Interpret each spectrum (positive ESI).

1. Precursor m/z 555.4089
57.0704 270 C4H9+
71.0859 413 C5H11+
73.0650 38
83.0857 77 C6H11+
85.1014 411 C6H13+
87.0442 206 C4H7O2+
89.0599 999 C4H9O2+
117.0908 43 C6H13O2+
133.0862 547 C6H13O3+
155.0105 45
177.1124 96 C8H17O4+
447.3490 91
Annotation: [M+H]+ of C28H58O10; a weak lead is CCCCCCCCCCOCCOCCOCCOCCOCCOCCOCCOCCOCCO or something close to it. Class: Organooxygen compounds. Estimated probability 0.52. Elutes at 6.1 min.
Chance of each structure for C28H58O10 [M+H]+: CCCCCCCCCCOCCOCCOCCOCCOCCOCCOCCOCCOCCO: 0.52; CC(C)CCCCCCCOCCOCCOCCOCCOCCOCCOCCOCCOCCO: 0.06; other: 0.42

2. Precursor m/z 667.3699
79.0545 77 C6H7+
81.0337 153 C5H5O+
81.0702 49 C6H9+
83.0493 151 C5H7O+
87.0441 45 C4H7O2+
89.0599 189 C4H9O2+
93.0699 60 C7H9+
95.0494 77 C6H7O+
131.0856 47 C10H11+
133.0859 55 C6H13O3+
289.1162 63
345.1804 999 C15H31NaO5P+
346.1841 55
616.5325 46
Annotation: [2M+Na]+ of C15H31O5P; best candidate, uncertain: butyl 3-dibutoxyphosphorylpropanoate, CCCCOC(=O)CCP(=O)(OCCCC)OCCCC. Class: Organic phosphonic acids and derivatives. Another ion of the same compound would help confirm this. Estimated probability 0.68. Elutes at 6.2 min.

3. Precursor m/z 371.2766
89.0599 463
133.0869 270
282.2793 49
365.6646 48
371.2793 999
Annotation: C19H40NaO5+; most likely C19H40O5 as [M+Na]+. No structure assigned. Estimated probability 0.86. Elutes at 6.2 min.
Chance of each structure for C19H40O5 [M+Na]+: 3-(2-hydroxy-3-tridecoxypropoxy)propane-1,2-diol, CCCCCCCCCCCCCOCC(O)COCC(O)CO: 0.18; 2-[2-[2-(2-undecoxyethoxy)ethoxy]ethoxy]ethanol, CCCCCCCCCCCOCCOCCOCCOCCO: 0.03; other: 0.79

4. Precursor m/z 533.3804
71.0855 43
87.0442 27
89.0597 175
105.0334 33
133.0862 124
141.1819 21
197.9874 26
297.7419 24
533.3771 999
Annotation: By mass alone: 133.0862 C6H13O3+, 89.0597 C4H9O2+, 87.0442 C4H7O2+, 71.0855 C5H11+. Candidate ion formulas, none certain: C30H54NaO6+ (score 0.17, explains 74%). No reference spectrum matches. Elutes at 6.2 min.

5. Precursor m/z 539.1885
57.0704 79 C4H9+
71.0858 15 C5H11+
73.0288 39 C3H5O2+
73.0652 15 C4H9O+
89.0599 151 C4H9O2+
102.0675 12
107.0856 15 C8H11+
109.1017 14 C8H13+
121.0650 23 C8H9O+
133.0862 69 C6H13O3+
177.1124 24 C8H17O4+
233.0788 47 C11H14NaO4+
347.1095 21 C16H20NaO7+
539.1896 999 C27H32NaO10+ precursor
Annotation: Tentative composition C27H32NaO10+. Estimated probability 0.51. Elutes at 6.2 min.

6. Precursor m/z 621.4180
58.9555 28
71.0858 42 C5H11+
73.0286 39 C3H5O2+
79.0543 43 C6H7+
81.0335 43 C5H5O+
87.0441 46 C4H7O2+
89.0597 267 C4H9O2+
91.0541 32 C7H7+
95.0490 37 C6H7O+
95.0858 33 C7H11+
131.0854 36 C10H11+
133.0858 98 C6H13O3+
177.1118 25 C8H17O4+
621.4191 999 C30H62NaO11+ precursor
Annotation: [M+Na]+ of C30H62O11; a weak lead is CCCCCCCCCCOCCOCCOCCOCCOCCOCCOCCOCCOCCOCCO or something close to it. Estimated probability 0.60. Elutes at 6.1 min.
Chance of each structure for C30H62O11 [M+Na]+: CCCCCCCCCCOCCOCCOCCOCCOCCOCCOCCOCCOCCOCCO: 0.60; other: 0.40

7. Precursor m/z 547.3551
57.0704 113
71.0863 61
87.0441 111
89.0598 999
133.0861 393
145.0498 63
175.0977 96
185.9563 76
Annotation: By mass alone: 145.0498 C6H9O4+, 133.0861 C6H13O3+, 89.0598 C4H9O2+, 87.0441 C4H7O2+, 71.0863 C5H11+, 57.0704 C4H9+. Formula: undetermined. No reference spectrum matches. Elutes at 6.1 min.

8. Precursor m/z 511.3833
57.0704 281 C4H9+
71.0859 398 C5H11+
73.0651 65 C4H9O+
83.0857 68 C6H11+
85.1014 429 C6H13+
87.0443 50 C4H7O2+
89.0598 999 C4H9O2+
117.0908 30
133.0862 520 C6H13O3+
177.1125 113 C8H17O4+
Annotation: [M+H]+ of C26H54O9; a weak lead is CCCCCCCCCCOCCOCCOCCOCCOCCOCCOCCOCCO or something close to it. Class: Organooxygen compounds. Estimated probability 0.62. Elutes at 6.1 min.
Chance of each structure for C26H54O9 [M+H]+: CCCCCCCCCCOCCOCCOCCOCCOCCOCCOCCOCCO: 0.62; other: 0.38

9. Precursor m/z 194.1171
58.0656 172 C3H8N+
107.0490 24 C7H7O+ (loss of C4H9NO)
107.0855 19
109.9587 52
111.9686 62
129.9789 40
135.0441 595 C8H7O2+ (loss of C3H9N)
135.1170 24 C10H15+ (loss of CHNO2)
138.0661 21
148.9772 23
149.0596 22
188.9242 40
194.1177 999 C11H16NO2+ precursor
Annotation: [M]+ of C11H16NO2; best candidate, uncertain: (4-carboxyphenyl)methyl-trimethylazanium, C[N+](C)(C)Cc1ccc(C(=O)O)cc1. Estimated probability 0.55. Elutes at 6.2 min.
Chance of each structure for C11H16NO2 [M]+: (4-carboxyphenyl)methyl-trimethylazanium, C[N+](C)(C)Cc1ccc(C(=O)O)cc1: 0.55; (3-carboxyphenyl)methyl-trimethylazanium, C[N+](C)(C)Cc1cccc(C(=O)O)c1: 0.06; other: 0.39

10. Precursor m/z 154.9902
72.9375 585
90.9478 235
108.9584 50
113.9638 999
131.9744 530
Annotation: Likely inorganic or metal-containing ion. Estimated probability 0.80. Elutes at 6.2 min.

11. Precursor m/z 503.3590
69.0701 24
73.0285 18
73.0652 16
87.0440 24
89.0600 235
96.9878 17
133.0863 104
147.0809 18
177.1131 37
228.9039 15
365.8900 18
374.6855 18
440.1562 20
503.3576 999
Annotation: By mass alone: 133.0863 C6H13O3+, 89.0600 C4H9O2+, 87.0440 C4H7O2+, 73.0652 C4H9O+, 73.0285 C3H5O2+, 69.0701 C5H9+. Candidate ion formulas, none certain: C27H51O8+ (score 0.28, explains 65%). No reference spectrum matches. Elutes at 6.4 min.

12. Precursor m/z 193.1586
58.0657 242
93.0699 209 C7H9+
95.0492 266 C6H7O+ (loss of C7H14)
95.0856 275 C7H11+ (loss of C6H10O)
107.0856 393 C8H11+ (loss of C5H10O)
107.9597 281
109.0650 482 C7H9O+ (loss of C6H12)
119.0856 320 C9H11+ (loss of C4H10O)
133.1015 299 C10H13+ (loss of C3H8O)
135.0441 742
135.1170 433 C10H15+ (loss of C3H6O)
137.0000 249
175.1484 445 C13H19+ (loss of H2O)
193.1588 999 C13H21O+ precursor
Annotation: C13H21O+; most likely C13H20O as [M+H]+. No structure assigned. Estimated probability 0.77. Elutes at 6.2 min.

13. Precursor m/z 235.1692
57.0704 169 C4H9+ from *C(C)(C)C
81.0702 19 C6H9+
95.0854 18 C7H11+
109.1011 12 C8H13+
179.1069 278 C11H15O2+ from *c1cc(C=O)cc(C(C)(C)C)c1O
180.1102 9
193.9303 9
211.9405 26
217.1957 21
235.1695 999 C15H23O2+ precursor
Annotation: Likely 3,5-Ditert-butyl-4-hydroxybenzaldehyde, CC(C)(C)c1cc(C=O)cc(C(C)(C)C)c1O (C15H22O2, [M+H]+). Estimated probability 0.86. Elutes at 6.3 min.
Chance of each structure for C15H22O2 [M+H]+: 3,5-Ditert-butyl-4-hydroxybenzaldehyde, CC(C)(C)c1cc(C=O)cc(C(C)(C)C)c1O: 0.86; 3,5-Di-tert-butylsalicylaldehyde, CC(C)(C)c1cc(C=O)c(O)c(C(C)(C)C)c1: 0.06; other: 0.08

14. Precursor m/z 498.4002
57.0704 329 C4H9+
71.0859 321 C5H11+
73.0651 37
85.1014 347 C6H13+
87.0443 111 C4H7O2+
89.0598 999 C4H9O2+
105.0338 30
121.0647 49 C8H9O+
133.0860 600 C6H13O3+
177.1131 184 C8H17O4+
283.1736 42
327.2022 36
481.3749 50 C25H53O8+ (loss of NH3)
Annotation: [M+NH4]+ of C25H52O8; a weak lead is CCCCCCCCCCCOCCOCCOCCOCCOCCOCCOCCO or something close to it. Class: Organooxygen compounds. Estimated probability 0.52. Elutes at 6.3 min.
Chance of each structure for C25H52O8 [M+NH4]+: CCCCCCCCCCOCC(C)OCCOCCOCCOCCOCCOCCO: 0.30; CCCCCCCCCCCOCCOCCOCCOCCOCCOCCOCCO: 0.12; other: 0.58

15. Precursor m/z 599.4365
57.0704 304 C4H9+
59.0497 368 C3H7O+
71.0859 304 C5H11+
73.0287 37
73.0652 62 C4H9O+
81.0702 39
83.0492 35
85.1014 323 C6H13+
87.0442 147 C4H7O2+
89.0598 999 C4H9O2+
117.0911 177 C6H13O2+
133.0861 434 C6H13O3+
177.1123 113 C8H17O4+
447.3461 34
Annotation: [M+H]+ of C30H62O11; a weak lead is CCCCCCCCCCOCCOCCOCCOCCOCCOCCOCCOCCOCCOCCO or something close to it. Class: Organooxygen compounds. Estimated probability 0.58. Elutes at 6.1 min.
Chance of each structure for C30H62O11 [M+H]+: CCCCCCCCCCOCCOCCOCCOCCOCCOCCOCCOCCOCCOCCO: 0.58; CCCCCCC(CCC)OCCOCCOCCOCCOCCOCCOCCOCCOCCOCCO: 0.03; other: 0.39

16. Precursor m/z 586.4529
57.0704 353 C4H9+
71.0860 347 C5H11+
73.0650 45 C4H9O+
83.0860 73 C6H11+
85.1014 310 C6H13+
87.0443 104 C4H7O2+
89.0599 999 C4H9O2+
99.1173 32
117.0906 41 C6H13O2+
133.0862 488 C6H13O3+
177.1129 166 C8H17O4+
447.3497 36
Annotation: [M+NH4]+ of C29H60O10; a weak lead is CCCCCCCCCCCOCCOCCOCCOCCOCCOCCOCCOCCOCCO or something close to it. Estimated probability 0.60. Elutes at 6.4 min.
Chance of each structure for C29H60O10 [M+NH4]+: CCCCCCCCCCCOCCOCCOCCOCCOCCOCCOCCOCCOCCO: 0.60; other: 0.40

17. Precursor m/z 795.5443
67.0545 59 C5H7+
79.0545 267 C6H7+
81.0337 276 C5H5O+
81.0701 97 C6H9+
83.0494 257 C5H7O+
89.0599 96 C4H9O2+ from *COC(C)CO
91.0540 167 C7H7+
93.0701 75 C7H9+
95.0854 67 C7H11+
97.0648 61 C6H9O+
105.0700 92 C8H9+
147.0801 61 C10H11O+
159.1167 61 C12H15+
795.5480 999 C39H80NaO14+ precursor
Annotation: Likely CC(O)COC(C)COC(C)COC(C)COC(C)COC(C)COC(C)COC(C)COC(C)COC(C)COC(C)COC(C)COC(C)CO (C39H80O14, [M+Na]+). Class: Organooxygen compounds. Another ion of the same compound would help confirm this. Estimated probability 0.72. Elutes at 6.1 min.

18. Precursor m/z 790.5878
57.0340 75 C3H5O+
59.0497 999 C3H7O+
115.0755 47 C6H11O2+
117.0911 376 C6H13O2+
175.1331 109 C9H19O3+
233.1752 33
447.3471 34
Annotation: Likely CC(O)COC(C)COC(C)COC(C)COC(C)COC(C)COC(C)COC(C)COC(C)COC(C)COC(C)COC(C)COC(C)CO (C39H80O14, [M+NH4]+). Estimated probability 0.77. Elutes at 6.1 min.
Chance of each structure for C39H80O14 [M+NH4]+: CC(O)COC(C)COC(C)COC(C)COC(C)COC(C)COC(C)COC(C)COC(C)COC(C)COC(C)COC(C)COC(C)CO: 0.77; other: 0.23

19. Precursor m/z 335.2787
57.0704 274 C4H9+
71.0859 355 C5H11+
83.0858 53 C6H11+
85.1014 337 C6H13+
89.0598 999
99.1171 38
107.0704 63 C4H11O3+
133.0861 330
151.0968 46 C6H15O4+
177.1127 60
195.1228 184 C8H19O5+
Annotation: [M+H]+ of C18H38O5; a weak lead is 2-[2-[2-(2-decoxyethoxy)ethoxy]ethoxy]ethanol, CCCCCCCCCCOCCOCCOCCOCCO or something close to it. Class: Organooxygen compounds. Estimated probability 0.70. Elutes at 6.2 min.
Chance of each structure for C18H38O5 [M+H]+: 2-[2-[2-(2-decoxyethoxy)ethoxy]ethoxy]ethanol, CCCCCCCCCCOCCOCCOCCOCCO: 0.70; other: 0.30

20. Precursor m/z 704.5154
57.0705 204 C4H9+
71.0859 310 C5H11+
73.0653 59 C4H9O+
81.0337 184 C5H5O+
83.0496 114 C5H7O+
83.0859 51 C6H11+
85.1014 376 C6H13+
87.0443 112 C4H7O2+
89.0598 999 C4H9O2+
105.0697 65 C8H9+
117.0912 66 C6H13O2+
133.0861 477 C6H13O3+
141.1639 51 C10H21+
177.1126 138 C8H17O4+
Annotation: [M+NH4]+ of C34H70O13; a weak lead is CCCCCCCCCCOCCOCCOCCOCCOCCOCCOCCOCCOCCOCCOCCOCCO or something close to it. Class: Organooxygen compounds. Estimated probability 0.55. Elutes at 6.1 min.
Chance of each structure for C34H70O13 [M+NH4]+: CCCCCCCCCCOCCOCCOCCOCCOCCOCCOCCOCCOCCOCCOCCOCCO: 0.55; other: 0.45

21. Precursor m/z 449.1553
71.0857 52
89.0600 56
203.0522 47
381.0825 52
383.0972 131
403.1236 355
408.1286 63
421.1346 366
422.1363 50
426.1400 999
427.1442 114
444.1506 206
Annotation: By mass alone: 89.0600 C4H9O2+, 71.0857 C5H11+. Formula: undetermined. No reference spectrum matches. Elutes at 6.1 min.

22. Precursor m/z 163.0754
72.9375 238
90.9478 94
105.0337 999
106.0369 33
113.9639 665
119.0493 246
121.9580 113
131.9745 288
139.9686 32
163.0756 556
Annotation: Composition C10H11O2+; not identified further. Elutes at 6.2 min.

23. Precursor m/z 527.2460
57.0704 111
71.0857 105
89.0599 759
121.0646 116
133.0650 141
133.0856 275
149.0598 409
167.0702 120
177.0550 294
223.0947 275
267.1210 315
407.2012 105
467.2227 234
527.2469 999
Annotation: By mass alone: 89.0599 C4H9O2+, 71.0857 C5H11+, 57.0704 C4H9+. Formula: undetermined. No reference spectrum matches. Elutes at 6.3 min.

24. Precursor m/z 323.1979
109.0050 35
136.9999 999 C3H6O4P+
155.0105 141 C3H8O5P+
193.0626 40 C7H14O4P+
211.0732 188 C7H16O5P+
267.1356 61 C11H24O5P+ (loss of C4H8)
Annotation: Likely butyl 3-dibutoxyphosphorylpropanoate, CCCCOC(=O)CCP(=O)(OCCCC)OCCCC (C15H31O5P, [M+H]+). Estimated probability 0.73. Elutes at 6.2 min.
Chance of each structure for C15H31O5P [M+H]+: butyl 3-dibutoxyphosphorylpropanoate, CCCCOC(=O)CCP(=O)(OCCCC)OCCCC: 0.73; other: 0.27

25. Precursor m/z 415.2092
60.0855 49
81.0701 79 C6H9+
89.0598 999
119.0860 88 C9H11+
133.0861 545
189.1125 65 C9H17O4+
233.0789 552 C11H14NaO4+
245.1529 257 C16H21O2+
261.1093 66 C13H18NaO4+
357.1505 81
415.2088 531 C22H32NaO6+ precursor
Annotation: Tentative composition C22H32NaO6+. Estimated probability 0.76. Elutes at 6.2 min.

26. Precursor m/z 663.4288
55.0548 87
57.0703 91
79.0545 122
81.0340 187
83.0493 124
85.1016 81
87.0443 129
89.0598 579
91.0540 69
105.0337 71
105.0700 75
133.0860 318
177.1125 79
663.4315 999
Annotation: By mass alone: 133.0860 C6H13O3+, 105.0700 C8H9+, 91.0540 C7H7+, 89.0598 C4H9O2+, 87.0443 C4H7O2+, 85.1016 C6H13+, 83.0493 C5H7O+, 81.0340 C5H5O+, 79.0545 C6H7+, 57.0703 C4H9+, 55.0548 C4H7+. Candidate ion formulas, none certain: C34H63O12+ (score 0.20, explains 81%). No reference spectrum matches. Elutes at 6.1 min.

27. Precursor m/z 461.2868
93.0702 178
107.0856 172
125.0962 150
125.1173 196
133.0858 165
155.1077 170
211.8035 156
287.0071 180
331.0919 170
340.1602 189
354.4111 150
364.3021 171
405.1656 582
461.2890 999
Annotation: Composition C22H46KO7+; not identified further. Another ion of the same compound would help confirm this. Elutes at 6.1 min.

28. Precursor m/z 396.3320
57.0704 304 C4H9+
71.0859 447 C5H11+
83.0859 107 C6H11+
85.1013 490 C6H13+
87.0443 42 C4H7O2+
89.0598 999 C4H9O2+
99.1169 62 C7H15+
107.0702 44 C4H11O3+
133.0860 590 C6H13O3+
177.1128 120 C8H17O4+
239.1493 253 C10H23O6+
273.2421 42
379.3066 262 C20H43O6+ (loss of NH3)
Annotation: [M+NH4]+ of C20H42O6; a weak lead is 2-[2-[2-[2-(2-decoxyethoxy)ethoxy]ethoxy]ethoxy]ethanol, CCCCCCCCCCOCCOCCOCCOCCOCCO or something close to it. Class: Organooxygen compounds. Estimated probability 0.53. Elutes at 6.1 min.
Chance of each structure for C20H42O6 [M+NH4]+: 2-[2-[2-[2-(2-decoxyethoxy)ethoxy]ethoxy]ethoxy]ethanol, CCCCCCCCCCOCCOCCOCCOCCOCCO: 0.53; CCCCC(C)CCCCOCCOCCOCCOCCOCCO: 0.06; CCCCCCC(C)CCOCCOCCOCCOCCOCCO: 0.05; CC(C)CCCCCCCOCCOCCOCCOCCOCCO: 0.04; CCCCCC(C)CCCOCCOCCOCCOCCOCCO: 0.04; other: 0.28

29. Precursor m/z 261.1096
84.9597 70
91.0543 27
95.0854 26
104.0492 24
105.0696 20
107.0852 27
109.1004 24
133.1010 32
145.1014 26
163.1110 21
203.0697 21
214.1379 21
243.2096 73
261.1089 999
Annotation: Tentative composition C13H18NaO4+. A better scan would help confirm this. Elutes at 6.2 min.

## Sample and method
MS platform: Q Exactive
Method: C18 RP-UHPLC Q Exactive positive
Run type: blank
Title: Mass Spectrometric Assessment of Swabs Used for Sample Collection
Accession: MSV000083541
